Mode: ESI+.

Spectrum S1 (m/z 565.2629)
strong (>30%): 387.2151 [C21H32NaO5+] 389.2307 [C21H34NaO5+] 199.0228 [C6H8NaO6+] 563.2460
medium (5-30%): 388.2176 565.2633 [precursor] 390.2347 217.0331 [C6H10NaO7+] 163.0020 [C6H4NaO4+] 391.2386
weak (<5%): 405.2246 [C21H34NaO6+]
Interpretation: Likely formula C27H42O11 ([M+Na]+, ion C27H42NaO11+). RT = 240 s.
Candidates for C27H42O11 [M+Na]+, with the chance of each: 0.46 Cortolone-3-glucuronide, CC12CC(OC3OC(C(=O)O)C(O)C(O)C3O)CCC1CCC1C2C(=O)CC2(C)C1CCC2(O)C(O)CO; 0.06 CC12CCC(O)CC1CCC1C2C(O)CC2(C)C1CCC2(O)C(=O)COC1OC(C(=O)O)C(O)C(O)C1O; 0.04 CC12CCC(OC3OC(C(=O)O)C(O)C(O)C3O)CC1CCC1C2C(O)CC2(C)C1CCC2(O)C(=O)CO; 0.44 other

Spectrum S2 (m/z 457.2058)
strong (>30%): 281.1737 [C14H26NaO4+]
medium (5-30%): 282.1776 457.2055 [precursor]
Interpretation: Likely formula C20H34O10 ([M+Na]+, ion C20H34NaO10+). Another ion of the same compound would help confirm this. RT = 243 s

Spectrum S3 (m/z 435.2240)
strong (>30%): 223.1710 [C14H23O2+] 205.1601 [C14H21O+] 139.1129 [C9H15O+] 113.0978 [C7H13O+]
medium (5-30%): 141.0198 [C6H5O4+] 121.1019 [C9H13+] 99.0806 [C6H11O+] 187.1500 [C14H19+] 135.0821 [C9H11O+] 163.1487 [C12H19+] 195.1764 [C13H23O+] 149.0972 [C10H13O+] 224.1747 206.1640 107.0875 95.0853 [C7H11+] 85.1011 [C6H13+] 93.0703 [C7H9+] 177.1640 [C13H21+] 161.1337 [C12H17+] 109.1013 [C8H13+] 79.0559 [C6H7+] 81.0714 [C6H9+] 153.0915 [C9H13O2+] 123.0805 [C8H11O+] 135.1180 [C10H15+] 95.0132 [C5H3O2+] 140.1168
Interpretation: Likely formula C20H34O10 ([M+H]+, ion C20H35O10+). Class: Fatty Acyls. RT = 244 s

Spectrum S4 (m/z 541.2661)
strong (>30%): 329.2130 [C21H29O3+] 347.2234 [C21H31O4+]
medium (5-30%): 311.2018 [C21H27O2+] 330.2143 348.2274 299.2023 [C20H27O2+] 269.1908 [C19H25O+] 293.1919 [C21H25O+] 149.1340 [C11H17+] 312.2056 271.2082 [C19H27O+] 141.0181 [C6H5O4+] 243.1766 [C17H23O+] 225.1634 [C17H21+] 365.2371 [C21H33O5+] 283.2068 [C20H27O+] 251.1808 [C19H23+] 301.2162 [C20H29O2+]
weak (<5%): 253.1990 317.2126 [C20H29O3+] 281.1910 [C20H25O+]
Interpretation: [M+H]+ of C27H40O11; a weak lead is CC12CCC(OC3OC(C(=O)O)C(O)C(O)C3O)CC1CCC1C2C(=O)CC2(C)C1CCC2(O)C(=O)CO or something close to it. Class: Steroids and steroid derivatives. RT = 247 s.
Candidates for C27H40O11 [M+H]+, with the chance of each: 0.33 CC12CCC(OC3OC(C(=O)O)C(O)C(O)C3O)CC1CCC1C2C(=O)CC2(C)C1CCC2(O)C(=O)CO; 0.23 CC12CCC(O)CC1CCC1C2C(=O)CC2(C)C1CCC2(O)C(=O)COC1OC(C(=O)O)C(O)C(O)C1O; 0.44 other

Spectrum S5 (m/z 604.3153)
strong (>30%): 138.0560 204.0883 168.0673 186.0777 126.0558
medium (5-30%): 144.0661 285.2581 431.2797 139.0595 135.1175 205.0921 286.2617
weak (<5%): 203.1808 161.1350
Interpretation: By mass alone: 144.0661 C6H10NO3+, 135.1175 C10H15+. RT = 248 s

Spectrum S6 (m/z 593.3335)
strong (>30%): 343.1676 [C19H23N2O4+] 344.1728
medium (5-30%): 591.3181 593.3328 [precursor] 466.2367 [C26H32N3O5+] 345.1781 467.2411 468.2500 [C26H34N3O5+]
weak (<5%): 469.2568
Interpretation: Likely formula C33H44N4O6 ([M+H]+, ion C33H45N4O6+). Class: Tetrapyrroles and derivatives. RT = 248 s.
Candidates for C33H44N4O6 [M+H]+, with the chance of each: 0.12 CCC1=C(C)C(=O)NC1CC1=NC(=Cc2[nH]c(CC3NC(=O)C(CC)C3C)c(C)c2CCC(=O)O)C(CCC(=O)O)=C1C (in silico); 0.04 CCC=C(C)C(Cc1[nH]c(C=C2N=C(CC3NC(=O)C(C)=C3CC)C(C)=C2CCC(=O)O)c(CCC(=O)O)c1C)NC=O; 0.84 other

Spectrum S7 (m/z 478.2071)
strong (>30%): 302.1762 [C18H24NO3+]
medium (5-30%): 215.0729 [C13H11O3+] 112.0762 [C6H10NO+] 303.1771 300.1593 [C18H22NO3+] 243.1508 169.0674 287.2048 149.0613 [C9H9O2+] 187.0790 301.1594 [C22H21O+] 173.0616 [C11H9O2+] 179.1301 [C8H19O4+] 217.0857 [C13H13O3+]
weak (<5%): 216.0729 [C5H14NO8+]
Interpretation: Best ion formula, uncertain: C24H32NO9+. A better scan would help confirm this. RT = 256 s

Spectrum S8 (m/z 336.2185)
strong (>30%): 85.0288 [C4H5O2+]
medium (5-30%): 147.1175 [C11H15+] 105.0705 [C8H9+] 119.0880 91.0548 [C7H7+] 336.2177 [precursor] 175.1125 [C12H15O+] 277.1475 138.0921 [C8H12NO+] 144.1013 79.0543 [C6H7+] 164.0712 [C9H10NO2+] 157.0549 133.1060 107.0876 148.1209 193.1230 [C12H17O2+] 93.0724
weak (<5%): 126.9696 196.0774 81.0711 [C6H9+] 159.1169 [C12H15+]
Interpretation: Tentatively the lipid CAR 12:4 (C19H29NO4, [M+H]+). RT = 258 s

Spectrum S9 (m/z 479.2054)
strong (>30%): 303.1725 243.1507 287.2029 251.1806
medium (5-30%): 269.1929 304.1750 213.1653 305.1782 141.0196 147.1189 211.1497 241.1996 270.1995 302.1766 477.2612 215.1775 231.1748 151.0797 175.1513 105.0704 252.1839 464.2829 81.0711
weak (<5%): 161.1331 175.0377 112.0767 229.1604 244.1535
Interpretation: Losses from the precursor: C6H8O6 to 303.1725. By mass alone: 105.0704 C8H9+, 81.0711 C6H9+. RT = 258 s

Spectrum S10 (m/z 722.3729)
strong (>30%): 546.3409 [C29H49NNaO7+] 547.3446
medium (5-30%): 722.3710 [precursor]
weak (<5%): 548.3390
Interpretation: Likely formula C35H57NO13 ([M+Na]+, ion C35H57NNaO13+). Another ion of the same compound would help confirm this. RT = 261 s

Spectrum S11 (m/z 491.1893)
strong (>30%): 488.2999 315.1581 [C17H24NaO4+] 489.3020 229.0884 [C14H13O3+]
medium (5-30%): 299.2384 316.1613 491.1901 [precursor] 281.2282 316.1888 314.1757 [C16H26O6+•] 317.2483 149.1340 [C11H17+] 169.0645 [C10H10NaO+] 185.1177 [C10H17O3+] 112.0773 201.0941 189.1300 159.1163 199.0232 [C6H8NaO6+] 171.1177 [C13H15+] 241.1964 [C18H25+] 470.2863 230.0901 215.1821 [C16H23+] 125.0980 [C8H13O+] 277.2141 170.0667 141.0178 [C4H6NaO4+]
Interpretation: Best ion formula, uncertain: C23H32NaO10+. Another ion of the same compound would help confirm this. RT = 263 s

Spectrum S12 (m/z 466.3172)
strong (>30%): 271.2072 [C19H27O+] 289.2177 [C19H29O2+]
medium (5-30%): 161.0983 290.2210 253.1970 [C19H25+] 337.2541 [C24H33O+] 175.1127 [C12H15O+] 272.2117 189.1274 [C13H17O+] 412.2853 [C26H38NO3+ loss of 3 H2O] 319.2427 [C24H31+] 209.1343 [C16H17+] 159.1167 [C12H15+] 119.0869 [C9H11+] 199.1500 [C15H19+] 227.1807 [C17H23+] 135.0827 163.1125 [C11H15O+] 177.1266 141.0183 [C6H5O4+] 213.1651 [C16H21+] 147.1176 [C11H15+] 161.1329 [C12H17+] 95.0861 [C7H11+]
weak (<5%): 185.1346 [C14H17+] 229.1590 [C16H21O+] 159.0294 [C6H7O5+] 190.1278
Interpretation: Best ion formula, uncertain: C26H44NO6+. RT = 265 s

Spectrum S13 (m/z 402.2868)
strong (>30%): 402.2850 [precursor] 155.1445 [C10H19O+] 121.1019 [C9H13+] 163.1496 [C12H19+] 95.0866 [C7H11+] 137.1330 [C10H17+]
medium (5-30%): 81.0699 [C6H9+] 181.1584 [C12H21O+] 85.0292 [C4H5O2+] 199.1705 [C12H23O2+] 241.1807 [C14H25O3+] 144.1018 [C7H14NO2+] 223.1685 156.1448 325.2007 [C18H29O5+ loss of C3H11NO] 164.1501 305.1907 85.1014 [C6H13+] 177.1667 109.1018 [C8H13+] 82.0730
Interpretation: Likely formula C21H39NO6 ([M+H]+, ion C21H40NO6+). RT = 274 s

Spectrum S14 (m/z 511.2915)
strong (>30%): 281.2288 [C21H29+] 299.2388 [C21H31O+] 165.0921 [C10H13O2+] 141.0185 [C6H5O4+]
medium (5-30%): 282.2298 255.2142 301.1790 317.2487 [C21H33O2+] 159.1206 147.1198 319.1947 300.2441 283.1732 203.1107 283.2415 [C21H31+] 133.0997 145.1022 [C11H13+] 161.1337 [C12H17+] 225.1651 [C17H21+] 291.1593 [C17H23O4+] 95.0129 [C5H3O2+] 239.1814 [C18H23+] 149.1350 151.1128 [C10H15O+] 199.1490 [C15H19+] 211.1459 149.0965 [C10H13O+] 159.0292 [C6H7O5+]
Interpretation: Best ion formula, uncertain: C27H43O9+. RT = 278 s

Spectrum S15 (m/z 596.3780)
strong (>30%): 138.0559 [C7H8NO2+] 204.0882 [C8H14NO5+] 186.0779 [C8H12NO4+] 168.0664 [C8H10NO3+]
medium (5-30%): 126.0548 [C6H8NO2+] 144.0670 [C6H10NO3+] 205.0926 222.0979 [C8H16NO6+] 357.2811 [C24H37O2+] 135.1181 [C10H15+] 175.1499 [C13H19+] 567.2490 358.2772 [C23H36NO2+] 98.0639 169.0724 147.1181 [C11H15+] 181.1218 127.0403 [C6H7O3+]
weak (<5%): 127.0618 507.2294 491.2235 221.1573 139.0563
Interpretation: [M+H]+ of C32H53NO9; a weak lead is CC(=O)NC1C(OC2CC3C4CCC(C(C)CCC(=O)O)C4(C)CCC3C3(C)CCC(O)CC23)OC(CO)C(O)C1O or something close to it. Class: Steroids and steroid derivatives. RT = 278 s.
Candidates for C32H53NO9 [M+H]+, with the chance of each: 0.11 CC(=O)NC1C(OC2CC3C4CCC(C(C)CCC(=O)O)C4(C)CCC3C3(C)CCC(O)CC23)OC(CO)C(O)C1O; 0.08 CC(=O)NC1C(OC2CCC3(C)C(C2)CC(O)C2C3CCC3(C)C(C(C)CCC(=O)O)CCC23)OC(CO)C(O)C1O; 0.05 CC(=O)NC1C(OC2CC3CC(O)CCC3(C)C3CCC4(C)C(C(C)CCC(=O)O)CCC4C23)OC(CO)C(O)C1O; 0.05 CC(=O)NC1C(OC2CCC3(C)C(CCC4C3CC(O)C3(C)C(C(C)CCC(=O)O)CCC43)C2)OC(CO)C(O)C1O; 0.04 CC(=O)NC1C(OC2CCC3(C)C(C2)C(O)CC2C4CCC(C(C)CCC(=O)O)C4(C)CCC23)OC(CO)C(O)C1O; 0.67 other

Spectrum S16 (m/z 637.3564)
strong (>30%): 461.3251 [C26H46NaO5+]
medium (5-30%): 462.3300 637.3582 [precursor] 479.3363
Interpretation: Best ion formula, uncertain: C32H54NaO11+. Another ion of the same compound would help confirm this. RT = 284 s

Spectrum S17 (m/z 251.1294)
strong (>30%): 209.1183 [C12H17O3+ loss of C2H2O] 153.0556 [C8H9O3+ loss of C6H10O] 135.0441 [C8H7O2+] 139.0404 [C7H7O3+]
medium (5-30%): 121.0300 [C7H5O2+] 210.1225
Interpretation: Likely formula C14H18O4 ([M+H]+, ion C14H19O4+). RT = 286 s

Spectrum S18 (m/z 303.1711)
strong (>30%): 243.1509 [C15H19N2O+ loss of C2H4O2]
medium (5-30%): 215.1196 [C13H15N2O+ loss of C4H8O2] 303.1702 [precursor] 230.1435 [C14H18N2O+•] 244.1544 229.1360 [C14H17N2O+ loss of C3H6O2] 166.0873 [C9H12NO2+] 228.1272 148.0761 [C9H10NO+] 214.1123 215.1558 [C14H19N2+ loss of C3H4O3]
weak (<5%): 213.1053 124.0759 [C7H10NO+]
Interpretation: [M+H]+ of C17H22N2O3; a weak lead is CCC1=C(C)C(=O)NC1=Cc1[nH]c(C)c(CCC(=O)O)c1C or something close to it. Class: Tetrapyrroles and derivatives. RT = 289 s.
Candidates for C17H22N2O3 [M+H]+, with the chance of each: 0.20 CCC1=C(C)C(=O)NC1=Cc1[nH]c(C)c(CCC(=O)O)c1C; 0.04 CCC1=C(CC)C(=Cc2[nH]cc(CCC(=O)O)c2C)NC1=O; 0.03 CCC1=C(C)C(=O)NC1=Cc1cc(C)c(CCCC(=O)O)[nH]1; 0.73 other

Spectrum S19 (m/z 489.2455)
strong (>30%): 199.0226 [C6H8NaO6+] 313.2141 [C19H30NaO2+] 489.2446 [precursor]
medium (5-30%): 314.2171 331.2233 217.0331 [C6H10NaO7+] 163.0016 [C6H4NaO4+] 181.0102 200.0269 255.2117
weak (<5%): 157.0135 [C6H5O5+] 332.2282
Interpretation: [M+Na]+ of C25H38O8; probably Androsterone glucuronide, CC12CCC3C(CCC4CC(OC5OC(C(=O)O)C(O)C(O)C5O)CCC43C)C1CCC2=O or a near isomer. Class: Steroids and steroid derivatives. RT = 289 s.
Candidates for C25H38O8 [M+Na]+, with the chance of each: 0.89 Androsterone glucuronide, CC12CCC3C(CCC4CC(OC5OC(C(=O)O)C(O)C(O)C5O)CCC43C)C1CCC2=O; 0.05 5alpha-dihydrotestosterone 17-O-(beta-glucuronate), CC12CCC(=O)CC1CCC1C2CCC2(C)C(OC3OC(C(=O)O)C(O)C(O)C3O)CCC12; 0.06 other

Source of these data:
Sample origin: Homo sapiens
MS platform: maXis
Study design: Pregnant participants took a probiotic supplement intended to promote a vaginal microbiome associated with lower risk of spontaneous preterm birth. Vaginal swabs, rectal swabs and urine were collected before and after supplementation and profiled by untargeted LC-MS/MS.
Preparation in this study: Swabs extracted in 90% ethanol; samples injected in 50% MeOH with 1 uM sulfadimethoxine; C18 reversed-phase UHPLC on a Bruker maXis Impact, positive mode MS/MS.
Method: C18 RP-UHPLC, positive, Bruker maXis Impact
Material: urine
Treatment: after probiotic supplement
Clinical group: pregnant
Project: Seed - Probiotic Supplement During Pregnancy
